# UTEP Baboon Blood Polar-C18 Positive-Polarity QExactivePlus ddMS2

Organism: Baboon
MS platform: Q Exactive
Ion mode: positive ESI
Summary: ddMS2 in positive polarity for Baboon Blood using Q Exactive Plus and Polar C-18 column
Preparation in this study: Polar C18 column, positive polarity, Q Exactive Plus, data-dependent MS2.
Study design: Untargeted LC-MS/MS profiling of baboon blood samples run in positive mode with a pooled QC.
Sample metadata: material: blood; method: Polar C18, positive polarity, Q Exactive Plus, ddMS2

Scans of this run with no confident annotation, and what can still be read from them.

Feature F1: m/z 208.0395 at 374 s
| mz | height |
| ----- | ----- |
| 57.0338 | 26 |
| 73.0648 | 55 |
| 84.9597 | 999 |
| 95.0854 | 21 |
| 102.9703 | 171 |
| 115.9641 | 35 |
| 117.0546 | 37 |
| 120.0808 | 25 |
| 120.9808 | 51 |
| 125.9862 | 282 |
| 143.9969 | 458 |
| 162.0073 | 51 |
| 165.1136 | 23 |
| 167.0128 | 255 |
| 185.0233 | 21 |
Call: Reads as calcium adduct ion (CaC7H10N3O2+).

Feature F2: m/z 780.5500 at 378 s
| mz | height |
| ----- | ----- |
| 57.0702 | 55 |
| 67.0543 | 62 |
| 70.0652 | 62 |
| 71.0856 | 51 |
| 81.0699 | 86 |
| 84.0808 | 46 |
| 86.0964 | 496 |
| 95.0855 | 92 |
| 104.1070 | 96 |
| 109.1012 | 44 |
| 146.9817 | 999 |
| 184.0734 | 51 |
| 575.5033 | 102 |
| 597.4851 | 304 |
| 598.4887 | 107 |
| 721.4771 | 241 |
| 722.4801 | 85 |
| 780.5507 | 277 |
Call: Mass differences fit C3H9N to 721.4771. Assigned ions: 146.9817 C2H5NaO4P+, 86.0964 C5H12N+. Likely formula C42H80NO8P ([M+Na]+, ion C42H80NNaO8P+). Likely class: Glycerophospholipids.

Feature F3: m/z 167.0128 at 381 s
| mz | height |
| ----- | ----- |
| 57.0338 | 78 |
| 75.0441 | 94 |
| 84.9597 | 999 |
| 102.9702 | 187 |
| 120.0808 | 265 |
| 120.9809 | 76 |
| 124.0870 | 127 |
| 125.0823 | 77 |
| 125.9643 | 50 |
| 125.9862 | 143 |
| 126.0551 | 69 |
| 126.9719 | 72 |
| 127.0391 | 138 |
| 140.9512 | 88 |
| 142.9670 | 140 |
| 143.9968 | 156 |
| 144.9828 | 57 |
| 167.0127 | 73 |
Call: Reads as inorganic or metal-containing ion. This scan alone may not settle the call.
